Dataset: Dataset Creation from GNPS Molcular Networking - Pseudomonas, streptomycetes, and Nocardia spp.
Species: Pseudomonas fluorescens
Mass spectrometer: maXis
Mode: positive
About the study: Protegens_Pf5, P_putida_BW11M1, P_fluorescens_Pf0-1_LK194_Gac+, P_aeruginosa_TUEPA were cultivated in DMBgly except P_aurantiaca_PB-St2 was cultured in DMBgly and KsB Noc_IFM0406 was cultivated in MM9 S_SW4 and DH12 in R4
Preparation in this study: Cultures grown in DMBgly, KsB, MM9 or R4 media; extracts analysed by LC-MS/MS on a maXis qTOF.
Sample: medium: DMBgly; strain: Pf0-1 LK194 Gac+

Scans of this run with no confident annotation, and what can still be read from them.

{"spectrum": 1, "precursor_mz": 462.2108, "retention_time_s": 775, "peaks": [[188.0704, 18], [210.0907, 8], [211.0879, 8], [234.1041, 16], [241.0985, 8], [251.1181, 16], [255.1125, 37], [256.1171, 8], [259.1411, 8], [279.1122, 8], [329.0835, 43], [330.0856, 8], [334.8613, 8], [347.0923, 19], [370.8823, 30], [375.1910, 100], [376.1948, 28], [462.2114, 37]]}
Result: Unknown.

{"spectrum": 2, "precursor_mz": 439.1764, "retention_time_s": 777, "peaks": [[144.0815, 2], [181.0765, 2], [183.0922, 17, "C12H11N2+"], [184.0961, 2], [185.1072, 11, "C12H13N2+"], [193.0754, 3], [195.0928, 3], [209.1065, 2], [211.0872, 100, "C13H11N2O+"], [212.0912, 15], [215.0822, 2], [224.1185, 2], [225.1026, 10, "C14H13N2O+"], [227.0819, 21, "C13H11N2O2+"], [228.0855, 4], [229.0976, 82, "C13H13N2O2+"], [230.1010, 12], [324.1488, 2]]}
Result: C26H23N4O3+; most likely C26H22N4O3 as [M+H]+. No structure assigned. (p = 0.75)

{"spectrum": 3, "precursor_mz": 427.1765, "retention_time_s": 777, "peaks": [[169.0762, 5, "C11H9N2+"], [195.0923, 26, "C13H11N2+"], [196.0953, 4], [211.0870, 1], [213.1026, 36, "C13H13N2O+"], [214.1059, 5], [215.0818, 100, "C12H11N2O2+"], [216.0848, 15], [217.0910, 2], [308.1177, 3], [336.1129, 2], [353.1145, 1], [354.1239, 2]]}
Result: C25H23N4O3+; most likely C25H22N4O3 as [M+H]+. No structure assigned. (p = 0.73)

{"spectrum": 4, "precursor_mz": 439.1763, "retention_time_s": 778, "peaks": [[181.0768, 2], [183.0921, 19, "C12H11N2+"], [184.0955, 2], [185.1079, 10, "C12H13N2+"], [193.0763, 2], [195.0923, 2], [211.0869, 100, "C13H11N2O+"], [212.0905, 18], [215.0817, 2], [224.1187, 2], [225.1027, 11, "C14H13N2O+"], [226.1057, 2], [227.0820, 24, "C13H11N2O2+"], [228.0852, 4], [229.0978, 100, "C13H13N2O2+"], [230.1007, 15], [352.1450, 2], [377.1763, 3]]}
Result: C26H23N4O3+; most likely C26H22N4O3 as [M+H]+. No structure assigned. (p = 0.75)

{"spectrum": 5, "precursor_mz": 427.1764, "retention_time_s": 779, "peaks": [[169.0761, 4], [195.0920, 23, "C13H11N2+"], [196.0951, 3], [211.0866, 3], [213.1028, 31, "C13H13N2O+"], [214.1061, 5], [215.0818, 100, "C12H11N2O2+"], [216.0854, 13], [217.0881, 1], [308.1187, 1], [354.1232, 1]]}
Result: C25H23N4O3+; most likely C25H22N4O3 as [M+H]+. No structure assigned. (p = 0.73)

{"spectrum": 6, "precursor_mz": 427.1763, "retention_time_s": 780, "peaks": [[169.0763, 4], [195.0921, 23, "C13H11N2+"], [196.0954, 4], [211.0868, 2], [213.1027, 33, "C13H13N2O+"], [214.1054, 5], [215.0818, 100, "C12H11N2O2+"], [216.0853, 12], [217.0877, 1]]}
Result: C25H23N4O3+; most likely C25H22N4O3 as [M+H]+. No structure assigned. (p = 0.73)

{"spectrum": 7, "precursor_mz": 439.1761, "retention_time_s": 781, "peaks": [[144.0806, 2], [181.0764, 2], [183.0922, 14, "C12H11N2+"], [184.0964, 2], [185.1080, 11, "C12H13N2+"], [193.0764, 2], [211.0871, 99, "C13H11N2O+"], [212.0907, 14], [213.1003, 2], [215.0819, 2], [224.1181, 3], [225.1028, 12, "C14H13N2O+"], [226.1063, 2], [227.0822, 25, "C13H11N2O2+"], [228.0851, 3], [229.0975, 100, "C13H13N2O2+"], [230.1012, 13], [377.1768, 2]]}
Result: C26H23N4O3+; most likely C26H22N4O3 as [M+H]+. No structure assigned. (p = 0.75)

{"spectrum": 8, "precursor_mz": 427.1764, "retention_time_s": 781, "peaks": [[169.0766, 4], [195.0922, 23, "C13H11N2+"], [196.0952, 4], [211.0874, 2], [213.1028, 33, "C13H13N2O+"], [214.1061, 6], [215.0820, 100, "C12H11N2O2+"], [216.0856, 14], [217.0872, 1], [354.1251, 1]]}
Result: C25H23N4O3+; most likely C25H22N4O3 as [M+H]+. No structure assigned. (p = 0.73)

{"spectrum": 9, "precursor_mz": 439.1771, "retention_time_s": 783, "peaks": [[169.0760, 2], [181.0762, 2], [183.0927, 15, "C12H11N2+"], [184.0956, 3], [185.1072, 11, "C12H13N2+"], [193.0772, 2], [195.0927, 3], [211.0873, 100, "C13H11N2O+"], [212.0908, 14], [215.0829, 2], [224.1187, 2], [225.1031, 12, "C14H13N2O+"], [226.1065, 2], [227.0822, 21, "C13H11N2O2+"], [228.0854, 2], [229.0977, 95, "C13H13N2O2+"], [230.1011, 16], [377.1783, 2]]}
Result: C26H23N4O3+; most likely C26H22N4O3 as [M+H]+. No structure assigned. (p = 0.75)

{"spectrum": 10, "precursor_mz": 241.0983, "retention_time_s": 783, "peaks": [[84.9600, 6], [95.0859, 3], [100.0747, 3], [123.0418, 9], [131.0032, 4], [167.0608, 29, "C11H7N2+ loss of C3H6O2"], [168.0643, 4], [185.0715, 100, "C11H9N2O+ loss of C3H4O"], [186.0745, 17], [195.0558, 12, "C12H7N2O+ loss of C2H6O"], [198.1159, 3], [211.0871, 17, "C13H11N2O+ loss of CH2O"], [212.0914, 4], [213.0662, 70, "C12H9N2O2+ loss of C2H4"], [214.0706, 11], [223.0874, 5, "C14H11N2O+ loss of H2O"], [226.2535, 3], [241.0984, 17, "precursor"]]}
Result: Tentatively CCOC(=O)c1cc2c(cn1)[nH]c1ccccc12 (C14H12N2O2, [M+H]+). (p = 0.59).
Structure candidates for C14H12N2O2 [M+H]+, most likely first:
- CCOC(=O)c1cc2c(cn1)[nH]c1ccccc12 59%
- 1-Ethoxycarbonyl-beta-carboline, CCOC(=O)c1nccc2c1[nH]c1ccccc12 19%
- none of these 22%

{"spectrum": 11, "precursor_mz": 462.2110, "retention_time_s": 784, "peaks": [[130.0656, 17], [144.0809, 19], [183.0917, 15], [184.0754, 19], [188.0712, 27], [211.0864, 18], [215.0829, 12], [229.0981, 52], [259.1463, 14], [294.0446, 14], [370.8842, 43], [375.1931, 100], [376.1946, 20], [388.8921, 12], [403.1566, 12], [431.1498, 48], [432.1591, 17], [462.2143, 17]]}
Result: Small ions: 144.0809 C10H10N+, 130.0656 C9H8N+. Possible markers: 130.0656 (indole methylene).

{"spectrum": 12, "precursor_mz": 367.2379, "retention_time_s": 790, "peaks": [[221.1074, 3], [222.1153, 34, "C15H14N2+•"], [223.1223, 13, "C15H15N2+"], [250.1100, 3], [250.1456, 2], [264.1628, 2], [265.1338, 100, "C17H17N2O+"], [265.1685, 2], [266.1375, 19], [267.1415, 2], [275.1546, 4], [293.1656, 33, "C19H21N2O+ loss of C4H10O"], [294.1685, 8], [307.1815, 3], [309.1491, 2], [325.1914, 10, "C20H25N2O2+ loss of C3H6"], [326.1956, 2], [367.2381, 6, "precursor"]]}
Result: Ion formula probably C23H31N2O2+. (p = 0.51)

{"spectrum": 13, "precursor_mz": 367.2379, "retention_time_s": 791, "peaks": [[221.1076, 3], [222.1156, 33, "C15H14N2+•"], [223.1223, 16, "C15H15N2+"], [224.1255, 3], [249.1028, 2], [250.1104, 4], [250.1468, 2], [264.1631, 2], [265.1339, 100, "C17H17N2O+"], [266.1372, 19], [267.1410, 2], [275.1545, 4], [293.1654, 34, "C19H21N2O+ loss of C4H10O"], [294.1688, 7], [307.1814, 3], [325.1918, 10, "C20H25N2O2+ loss of C3H6"], [326.1951, 3], [367.2386, 5, "precursor"]]}
Result: Ion formula probably C23H31N2O2+. (p = 0.51)

{"spectrum": 14, "precursor_mz": 367.2378, "retention_time_s": 794, "peaks": [[202.0874, 2], [221.1076, 2], [222.1157, 32, "C15H14N2+•"], [223.1223, 17, "C15H15N2+"], [224.1265, 2], [250.1102, 3], [250.1467, 3], [264.1626, 1], [265.1340, 100, "C17H17N2O+"], [266.1376, 18], [267.1406, 2], [275.1545, 4], [293.1653, 35, "C19H21N2O+ loss of C4H10O"], [294.1685, 7], [307.1813, 3], [325.1921, 10, "C20H25N2O2+ loss of C3H6"], [326.1946, 2], [367.2394, 4, "precursor"]]}
Result: Ion formula probably C23H31N2O2+. (p = 0.51)

{"spectrum": 15, "precursor_mz": 367.2379, "retention_time_s": 795, "peaks": [[169.0765, 2], [202.0867, 2], [221.1077, 2], [222.1156, 31, "C15H14N2+•"], [223.1224, 14, "C15H15N2+"], [250.1108, 4], [250.1458, 3], [264.1632, 2], [265.1342, 100, "C17H17N2O+"], [266.1375, 18], [267.1407, 2], [275.1545, 5], [293.1657, 35, "C19H21N2O+ loss of C4H10O"], [294.1685, 8], [307.1810, 3], [325.1916, 11, "C20H25N2O2+ loss of C3H6"], [326.1948, 2], [367.2392, 4, "precursor"]]}
Result: Ion formula probably C23H31N2O2+. (p = 0.51)

{"spectrum": 16, "precursor_mz": 353.0880, "retention_time_s": 797, "peaks": [[146.0603, 5, "C9H8NO+"], [166.1229, 8], [169.0754, 6, "C11H9N2+"], [182.0842, 5], [188.0705, 12, "C11H10NO2+"], [193.0761, 5, "C13H9N2+"], [210.0784, 8], [211.0868, 100, "C13H11N2O+"], [212.0912, 10], [221.0720, 5, "C14H9N2O+"], [237.0665, 9, "C14H9N2O2+"], [249.0664, 13, "C15H9N2O2+"], [292.0727, 8, "C16H10N3O3+ loss of CH3NO2"], [307.0826, 12, "C16H11N4O3+ loss of CH2O2"], [318.0516, 6], [335.0782, 54, "C17H11N4O4+ loss of H2O"], [336.0814, 11], [353.0886, 10, "precursor"]]}
Result: Tentatively O=C1NC(=O)C2(OC3c4ccccc4C=NN3C3=C2C(=O)CC3)C(=O)N1 or a related isomer (C17H12N4O5, [M+H]+). (p = 0.50).
Structure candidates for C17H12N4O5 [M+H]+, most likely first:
- O=C1NC(=O)C2(OC3c4ccccc4C=NN3C3=C2C(=O)CC3)C(=O)N1 36%
- none of these 64%

{"spectrum": 17, "precursor_mz": 353.0879, "retention_time_s": 798, "peaks": [[146.0602, 4], [166.1225, 16], [169.0763, 4], [188.0711, 25, "C11H10NO2+"], [195.0921, 4], [210.0786, 6], [211.0868, 100, "C13H11N2O+"], [212.0904, 19], [237.0669, 7, "C14H9N2O2+"], [249.0666, 9, "C15H9N2O2+"], [264.0778, 3], [266.0927, 6, "C15H12N3O2+ loss of C2HNO3"], [292.0728, 4], [307.0822, 9, "C16H11N4O3+ loss of CH2O2"], [335.0780, 100, "C17H11N4O4+ loss of H2O"], [335.1392, 6], [336.0808, 21], [353.0886, 77, "precursor"]]}
Result: Tentatively O=C1NC(=O)C2(OC3c4ccccc4C=NN3C3=C2C(=O)CC3)C(=O)N1 or a related isomer (C17H12N4O5, [M+H]+). (p = 0.50).
Structure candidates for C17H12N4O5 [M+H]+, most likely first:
- O=C1NC(=O)C2(OC3c4ccccc4C=NN3C3=C2C(=O)CC3)C(=O)N1 36%
- none of these 64%

{"spectrum": 18, "precursor_mz": 353.0880, "retention_time_s": 800, "peaks": [[146.0607, 3], [166.1234, 12], [169.0762, 4], [188.0711, 17, "C11H10NO2+"], [195.0920, 9, "C13H11N2+"], [210.0795, 6], [211.0872, 100, "C13H11N2O+"], [212.0912, 12], [237.0662, 6, "C14H9N2O2+"], [249.0654, 7, "C15H9N2O2+"], [266.0934, 6, "C15H12N3O2+ loss of C2HNO3"], [282.0882, 4], [307.0833, 5, "C16H11N4O3+ loss of CH2O2"], [335.0776, 70, "C17H11N4O4+ loss of H2O"], [335.1389, 4], [336.0802, 14], [336.1502, 4], [353.0883, 60, "precursor"]]}
Result: Tentatively O=C1NC(=O)C2(OC3c4ccccc4C=NN3C3=C2C(=O)CC3)C(=O)N1 or a related isomer (C17H12N4O5, [M+H]+). (p = 0.50).
Structure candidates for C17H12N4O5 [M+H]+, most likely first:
- O=C1NC(=O)C2(OC3c4ccccc4C=NN3C3=C2C(=O)CC3)C(=O)N1 36%
- none of these 64%

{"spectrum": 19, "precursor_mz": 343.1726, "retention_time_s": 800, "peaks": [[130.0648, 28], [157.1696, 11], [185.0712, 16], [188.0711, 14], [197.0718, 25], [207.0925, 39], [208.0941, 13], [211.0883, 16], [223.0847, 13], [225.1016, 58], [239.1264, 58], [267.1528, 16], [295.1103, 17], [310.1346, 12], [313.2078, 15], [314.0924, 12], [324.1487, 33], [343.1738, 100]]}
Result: Small ions: 157.1696 C9H21N2+, 130.0648 C9H8N+. Possible markers: 130.0648 (indole methylene).

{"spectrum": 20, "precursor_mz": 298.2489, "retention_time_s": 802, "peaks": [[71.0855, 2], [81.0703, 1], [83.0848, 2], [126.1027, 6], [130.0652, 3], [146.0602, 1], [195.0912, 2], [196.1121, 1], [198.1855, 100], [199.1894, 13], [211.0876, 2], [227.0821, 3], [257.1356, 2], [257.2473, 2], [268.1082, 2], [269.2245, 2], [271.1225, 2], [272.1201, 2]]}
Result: Formula candidates: C16H32N3O2+, score 0.55. The first would be C16H31N3O2 as [M+H]+. If C16H32N3O2+: assigned ions: 198.1855 C12H24NO+, 126.1027 C6H12N3+.

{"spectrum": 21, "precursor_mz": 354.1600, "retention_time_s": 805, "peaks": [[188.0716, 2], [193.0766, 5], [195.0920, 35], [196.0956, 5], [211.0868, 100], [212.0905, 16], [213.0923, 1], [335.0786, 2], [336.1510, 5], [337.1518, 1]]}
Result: Formula candidates: C23H20N3O+, score 0.86; C20H21FN3O2+, score 0.09. The first would be C23H19N3O as [M+H]+. If C23H20N3O+: main product ions: 336.1510 C23H18N3+, 211.0868 C13H11N2O+, 195.0920 C13H11N2+, 193.0766 C13H9N2+.

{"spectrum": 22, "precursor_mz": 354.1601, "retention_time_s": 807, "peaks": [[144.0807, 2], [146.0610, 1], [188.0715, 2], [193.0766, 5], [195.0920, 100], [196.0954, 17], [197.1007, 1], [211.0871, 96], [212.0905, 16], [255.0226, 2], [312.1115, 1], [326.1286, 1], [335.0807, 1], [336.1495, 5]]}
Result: Formula candidates: C23H20N3O+, score 0.88. The first would be C23H19N3O as [M+H]+. If C23H20N3O+: peaks explained: 336.1495 C23H18N3+, 211.0871 C13H11N2O+, 195.0920 C13H11N2+, 193.0766 C13H9N2+.

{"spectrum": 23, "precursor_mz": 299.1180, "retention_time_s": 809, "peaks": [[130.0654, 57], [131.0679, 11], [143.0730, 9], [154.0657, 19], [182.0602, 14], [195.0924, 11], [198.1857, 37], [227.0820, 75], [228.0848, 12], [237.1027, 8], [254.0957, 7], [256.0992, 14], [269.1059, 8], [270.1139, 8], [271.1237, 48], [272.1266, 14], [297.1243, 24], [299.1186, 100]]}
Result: Ion formula probably C20H15N2O+.

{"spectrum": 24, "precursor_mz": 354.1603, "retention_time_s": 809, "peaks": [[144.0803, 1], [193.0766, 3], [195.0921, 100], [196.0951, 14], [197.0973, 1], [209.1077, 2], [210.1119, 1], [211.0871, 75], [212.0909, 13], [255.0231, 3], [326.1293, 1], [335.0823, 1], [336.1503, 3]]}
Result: Formula candidates: C20H21FN3O2+, score 0.70; C23H20N3O+, score 0.18. The first would be C20H20FN3O2 as [M+H]+.

{"spectrum": 25, "precursor_mz": 299.1176, "retention_time_s": 811, "peaks": [[130.0655, 49, "C9H8N+"], [131.0690, 5], [143.0721, 7], [154.0659, 18, "C11H8N+"], [182.0602, 23, "C12H8NO+"], [195.0937, 5], [198.1858, 15], [227.0823, 27], [254.0966, 6, "C19H12N+ loss of CH3NO"], [255.1047, 6, "C19H13N+•"], [256.1002, 9, "C18H12N2+•"], [269.1084, 8, "C19H13N2+ loss of CH2O"], [270.1164, 9, "C19H14N2+•"], [271.1234, 57, "C19H15N2+ loss of CO"], [272.1272, 13], [281.1077, 3, "C20H13N2+ loss of H2O"], [297.1245, 12], [299.1185, 100, "precursor"]]}
Result: Ion formula probably C20H15N2O+. (p = 0.70)
